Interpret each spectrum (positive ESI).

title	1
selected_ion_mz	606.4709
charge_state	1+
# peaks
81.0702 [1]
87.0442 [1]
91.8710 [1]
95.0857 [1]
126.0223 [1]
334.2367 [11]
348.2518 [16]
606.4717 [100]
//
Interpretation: Tentative composition C34H65NNaO6+. This ion alone may not settle the call. Estimated probability 0.85. tR 11.6 min.
Assigned peaks: 81.0702: C6H9+; 95.0857: C7H11+; 334.2367: C18H33NNaO3+; 348.2518: C19H35NNaO3+; 606.4717: C34H65NNaO6+ precursor

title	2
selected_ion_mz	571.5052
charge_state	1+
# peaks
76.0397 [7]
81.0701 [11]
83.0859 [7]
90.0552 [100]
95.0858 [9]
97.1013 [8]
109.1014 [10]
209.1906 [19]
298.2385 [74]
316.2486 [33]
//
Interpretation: Candidate ion formulas, none certain: C33H67N2O5+ (90% of fragment height). Assuming C33H67N2O5+: fragments: 316.2486 C17H34NO4+, 298.2385 C17H32NO3+, 209.1906 C14H25O+, 109.1014 C8H13+, 97.1013 C7H13+, 95.0858 C7H11+, 90.0552 C3H8NO2+, 83.0859 C6H11+, 81.0701 C6H9+, 76.0397 C2H6NO2+. tR 11.8 min.

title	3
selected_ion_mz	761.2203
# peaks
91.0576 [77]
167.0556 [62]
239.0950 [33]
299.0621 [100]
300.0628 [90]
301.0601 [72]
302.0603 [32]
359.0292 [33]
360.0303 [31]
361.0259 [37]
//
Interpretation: Not annotated. tR 13.0 min.

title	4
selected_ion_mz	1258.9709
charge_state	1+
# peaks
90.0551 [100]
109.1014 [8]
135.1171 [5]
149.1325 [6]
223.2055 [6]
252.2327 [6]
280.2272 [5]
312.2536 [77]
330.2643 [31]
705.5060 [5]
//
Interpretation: Small ions: 149.1325 C11H17+, 135.1171 C10H15+, 109.1014 C8H13+, 90.0551 C3H8NO2+. tR 13.0 min.

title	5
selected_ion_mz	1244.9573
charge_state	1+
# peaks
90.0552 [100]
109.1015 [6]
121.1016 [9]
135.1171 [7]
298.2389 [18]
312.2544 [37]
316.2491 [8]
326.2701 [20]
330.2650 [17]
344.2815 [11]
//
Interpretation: Small ions: 135.1171 C10H15+, 121.1016 C9H13+, 109.1015 C8H13+, 90.0552 C3H8NO2+. tR 12.4 min.

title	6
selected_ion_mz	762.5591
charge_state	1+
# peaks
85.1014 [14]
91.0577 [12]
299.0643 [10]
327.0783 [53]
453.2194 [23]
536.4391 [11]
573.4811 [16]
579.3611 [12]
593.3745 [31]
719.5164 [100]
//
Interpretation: Small ions: 85.1014 C6H13+. tR 12.8 min.

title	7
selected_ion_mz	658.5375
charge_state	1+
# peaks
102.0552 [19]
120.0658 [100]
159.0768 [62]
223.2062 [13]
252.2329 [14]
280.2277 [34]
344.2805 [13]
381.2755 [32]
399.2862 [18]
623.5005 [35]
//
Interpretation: [M+NH4]+ of C36H68N2O7; a weak lead is Topostin D (D640), CCCCCCCCCCCCCC(CC(=O)NCC(=O)NC(CO)C(=O)O)OC(=O)CCCCCCCCCCCC(C)C or something close to it. Likely class: Carboxylic acids and derivatives. Estimated probability 0.52. tR 11.6 min.
Assigned peaks: 102.0552: C4H8NO2+; 120.0658: C4H10NO3+; 159.0768: C6H11N2O3+; 223.2062: C15H27O+; 252.2329: C16H30NO+; 280.2277: C17H30NO2+; 344.2805: C19H38NO4+; 399.2862: C21H39N2O5+; 623.5005: C36H67N2O6+ (H2O + NH3 lost)

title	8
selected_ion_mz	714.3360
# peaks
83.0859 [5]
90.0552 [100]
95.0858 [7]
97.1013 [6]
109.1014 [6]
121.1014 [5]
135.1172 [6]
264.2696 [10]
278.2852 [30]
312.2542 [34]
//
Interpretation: Small ions: 135.1172 C10H15+, 121.1014 C9H13+, 109.1014 C8H13+, 97.1013 C7H13+, 95.0858 C7H11+, 90.0552 C3H8NO2+, 83.0859 C6H11+. Candidate ion formulas, none certain: C34H52NO15+ (91% of fragment height). tR 12.3 min.

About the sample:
Mass spectrometer: Q Exactive
Run type: blank
Data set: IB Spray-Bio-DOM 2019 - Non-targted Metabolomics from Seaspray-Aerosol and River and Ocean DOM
